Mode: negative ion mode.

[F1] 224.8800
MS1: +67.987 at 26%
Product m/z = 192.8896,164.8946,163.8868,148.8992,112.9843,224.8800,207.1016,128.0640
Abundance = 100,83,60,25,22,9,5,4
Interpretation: Likely inorganic or metal-containing ion. Elutes at 1596 s. Energy setting: 21.5.

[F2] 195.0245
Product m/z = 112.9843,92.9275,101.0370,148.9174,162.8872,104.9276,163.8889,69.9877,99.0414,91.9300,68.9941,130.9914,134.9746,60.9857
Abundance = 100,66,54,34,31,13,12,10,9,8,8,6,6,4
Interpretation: Likely inorganic or metal-containing ion. The spectrum may be mixed. Elutes at 1590 s. Energy setting: 21.5.

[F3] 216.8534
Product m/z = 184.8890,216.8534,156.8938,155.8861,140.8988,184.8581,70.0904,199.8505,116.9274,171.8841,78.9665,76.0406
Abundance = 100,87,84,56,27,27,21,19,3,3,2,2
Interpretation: Likely inorganic or metal-containing ion. The spectrum may be mixed. Elutes at 1595 s. Energy setting: 21.5.

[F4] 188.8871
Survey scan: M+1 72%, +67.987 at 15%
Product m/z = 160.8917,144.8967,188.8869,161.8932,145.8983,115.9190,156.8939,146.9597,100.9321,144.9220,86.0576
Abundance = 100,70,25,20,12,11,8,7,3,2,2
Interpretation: Likely inorganic or metal-containing ion. Elutes at 1595 s. Energy setting: 21.5.

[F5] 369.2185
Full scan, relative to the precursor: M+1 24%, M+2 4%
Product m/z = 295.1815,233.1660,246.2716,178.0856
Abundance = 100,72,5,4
ann = C19H23N2O- (C3H6O2 lost),C14H21N2O-,-,-
Interpretation: Best ion formula, uncertain: C22H29N2O3-. Elutes at 1599 s. Energy setting: 21.5.

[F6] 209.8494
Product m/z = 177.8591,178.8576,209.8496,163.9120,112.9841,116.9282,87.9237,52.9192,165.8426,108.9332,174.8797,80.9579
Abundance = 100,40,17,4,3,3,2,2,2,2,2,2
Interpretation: Likely inorganic or metal-containing ion. Elutes at 1593 s. Energy setting: 21.5.

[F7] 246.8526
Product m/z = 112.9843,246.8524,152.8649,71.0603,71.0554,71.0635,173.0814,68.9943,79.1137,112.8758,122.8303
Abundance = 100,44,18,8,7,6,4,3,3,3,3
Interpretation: Likely inorganic or metal-containing ion. Elutes at 1590 s. Energy setting: 21.5.

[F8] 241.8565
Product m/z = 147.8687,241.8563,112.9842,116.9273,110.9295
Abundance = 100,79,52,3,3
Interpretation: Likely inorganic or metal-containing ion. This scan alone may not settle the call. Elutes at 1590 s. Energy setting: 21.5.

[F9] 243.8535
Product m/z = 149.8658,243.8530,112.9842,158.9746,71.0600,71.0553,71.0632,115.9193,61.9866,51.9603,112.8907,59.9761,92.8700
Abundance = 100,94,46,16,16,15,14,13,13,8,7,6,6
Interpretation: Likely inorganic or metal-containing ion. Elutes at 1592 s. Energy setting: 21.5.

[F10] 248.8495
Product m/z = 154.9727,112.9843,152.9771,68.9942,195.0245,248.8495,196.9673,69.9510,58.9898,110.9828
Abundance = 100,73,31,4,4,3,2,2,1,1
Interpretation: Likely inorganic or metal-containing ion. The spectrum may be mixed. Elutes at 1590 s. Energy setting: 21.5.

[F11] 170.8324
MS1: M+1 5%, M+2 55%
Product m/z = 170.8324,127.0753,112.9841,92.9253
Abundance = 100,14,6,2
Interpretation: Likely inorganic or metal-containing ion. This scan alone may not settle the call. Elutes at 1591 s. Energy setting: 21.5.

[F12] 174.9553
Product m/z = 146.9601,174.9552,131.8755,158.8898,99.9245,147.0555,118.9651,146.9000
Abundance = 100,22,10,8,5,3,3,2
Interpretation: Likely inorganic or metal-containing ion. Elutes at 1598 s. Energy setting: 21.5.

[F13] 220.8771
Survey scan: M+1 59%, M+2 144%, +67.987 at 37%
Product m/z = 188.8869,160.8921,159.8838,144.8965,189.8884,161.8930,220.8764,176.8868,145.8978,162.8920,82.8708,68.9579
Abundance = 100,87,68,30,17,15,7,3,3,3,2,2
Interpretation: Likely inorganic or metal-containing ion. Elutes at 1599 s. Energy setting: 21.5.

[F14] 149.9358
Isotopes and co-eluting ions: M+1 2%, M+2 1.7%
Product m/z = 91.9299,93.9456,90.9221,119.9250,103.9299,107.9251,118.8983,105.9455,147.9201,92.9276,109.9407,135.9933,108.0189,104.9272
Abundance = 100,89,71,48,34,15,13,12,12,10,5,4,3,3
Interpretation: Likely inorganic or metal-containing ion. Elutes at 1601 s. Energy setting: 21.5.

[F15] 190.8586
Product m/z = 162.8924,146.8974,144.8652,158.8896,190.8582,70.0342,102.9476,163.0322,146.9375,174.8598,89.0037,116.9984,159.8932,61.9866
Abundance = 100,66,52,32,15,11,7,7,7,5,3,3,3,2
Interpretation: Likely inorganic or metal-containing ion. The spectrum may be mixed. Elutes at 1592 s. Energy setting: 21.5.

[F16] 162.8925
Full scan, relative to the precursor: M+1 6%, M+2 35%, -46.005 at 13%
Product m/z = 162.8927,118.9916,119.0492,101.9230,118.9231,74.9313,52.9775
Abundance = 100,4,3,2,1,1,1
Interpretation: Likely inorganic or metal-containing ion. This scan alone may not settle the call. Elutes at 1596 s. Energy setting: 21.5.

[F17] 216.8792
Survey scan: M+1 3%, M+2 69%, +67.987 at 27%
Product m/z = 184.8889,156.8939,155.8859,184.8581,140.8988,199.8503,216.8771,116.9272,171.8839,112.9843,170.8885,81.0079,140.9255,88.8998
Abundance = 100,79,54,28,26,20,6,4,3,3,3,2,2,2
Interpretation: Likely inorganic or metal-containing ion. Elutes at 1594 s. Energy setting: 21.5.

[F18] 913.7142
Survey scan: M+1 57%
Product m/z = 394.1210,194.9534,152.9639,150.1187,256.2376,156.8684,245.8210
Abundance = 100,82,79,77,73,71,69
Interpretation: Best ion formula, uncertain: C56H97O9-. This scan alone may not settle the call. Much of the strong signal is not assigned to this ion. Elutes at 1597 s. Energy setting: 21.5.

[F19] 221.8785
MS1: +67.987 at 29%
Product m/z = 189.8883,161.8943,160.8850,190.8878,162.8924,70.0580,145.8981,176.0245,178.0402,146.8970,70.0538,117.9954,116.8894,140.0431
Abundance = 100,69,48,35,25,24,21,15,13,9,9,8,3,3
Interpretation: Likely inorganic or metal-containing ion. Elutes at 1599 s. Energy setting: 21.5.

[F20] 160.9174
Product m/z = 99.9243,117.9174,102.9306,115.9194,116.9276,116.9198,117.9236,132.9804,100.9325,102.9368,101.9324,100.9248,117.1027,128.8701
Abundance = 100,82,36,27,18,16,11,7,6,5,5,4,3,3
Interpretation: Likely inorganic or metal-containing ion. The spectrum may be mixed. Elutes at 1600 s. Energy setting: 21.5.

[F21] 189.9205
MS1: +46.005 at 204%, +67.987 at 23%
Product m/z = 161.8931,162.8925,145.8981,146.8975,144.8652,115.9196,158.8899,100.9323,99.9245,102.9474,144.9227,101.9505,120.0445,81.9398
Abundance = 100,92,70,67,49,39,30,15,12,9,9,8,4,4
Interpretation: Likely inorganic or metal-containing ion. Elutes at 1590 s. Energy setting: 21.5.

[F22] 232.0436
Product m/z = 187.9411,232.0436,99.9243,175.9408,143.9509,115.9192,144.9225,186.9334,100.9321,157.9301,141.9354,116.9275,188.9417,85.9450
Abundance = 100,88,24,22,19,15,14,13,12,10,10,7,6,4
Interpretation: Likely inorganic or metal-containing ion. The spectrum may be mixed. Elutes at 1598 s. Energy setting: 21.5.

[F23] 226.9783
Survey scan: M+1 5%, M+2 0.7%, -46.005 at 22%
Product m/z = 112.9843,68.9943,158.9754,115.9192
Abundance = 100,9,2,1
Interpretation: Likely inorganic or metal-containing ion. This scan alone may not settle the call. Elutes at 1591 s. Energy setting: 21.5.

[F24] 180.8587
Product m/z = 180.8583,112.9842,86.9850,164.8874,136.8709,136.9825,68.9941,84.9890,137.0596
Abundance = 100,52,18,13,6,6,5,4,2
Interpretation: Likely inorganic or metal-containing ion. The spectrum may be mixed. Elutes at 1600 s. Energy setting: 21.5.

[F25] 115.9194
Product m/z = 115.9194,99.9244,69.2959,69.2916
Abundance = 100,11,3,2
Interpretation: Likely inorganic or metal-containing ion. This scan alone may not settle the call. Elutes at 1601 s. Energy setting: 21.5.

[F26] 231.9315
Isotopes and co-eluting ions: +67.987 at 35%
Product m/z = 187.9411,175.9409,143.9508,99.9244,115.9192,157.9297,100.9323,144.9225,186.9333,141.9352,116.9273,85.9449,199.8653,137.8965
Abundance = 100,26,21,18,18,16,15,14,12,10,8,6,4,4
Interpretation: Likely inorganic or metal-containing ion. Elutes at 1597 s. Energy setting: 21.5.

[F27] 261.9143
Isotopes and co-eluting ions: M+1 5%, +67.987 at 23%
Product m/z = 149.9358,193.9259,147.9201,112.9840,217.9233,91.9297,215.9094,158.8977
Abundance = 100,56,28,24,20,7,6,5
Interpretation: Likely inorganic or metal-containing ion. Elutes at 1593 s. Energy setting: 21.5.

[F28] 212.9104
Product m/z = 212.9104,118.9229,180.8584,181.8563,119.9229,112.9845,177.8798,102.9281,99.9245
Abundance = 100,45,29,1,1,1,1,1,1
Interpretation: Likely inorganic or metal-containing ion. Elutes at 1599 s. Energy setting: 21.5.

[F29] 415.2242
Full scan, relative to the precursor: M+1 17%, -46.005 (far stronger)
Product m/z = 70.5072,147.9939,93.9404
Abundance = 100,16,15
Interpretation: Best ion formula, uncertain: C23H31N2O5-. Another ion of the same compound would help confirm this. Much of the strong signal is not assigned to this ion. Elutes at 1601 s. Energy setting: 21.5.

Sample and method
Sample origin: Solanum lycopersicum
MS platform: Thermo Q Exactive Plus Orbitrap
This injection: material: roots; extract: isopropanol/chloroform/methanol lipid extraction; treatment: control (no waterlogging); method: C30 reversed phase, negative mode; strain: Moneymaker; chromatography: Reversed phase; Thermo Accucore C30 (150 x 2.1mm,2.6um)
Study: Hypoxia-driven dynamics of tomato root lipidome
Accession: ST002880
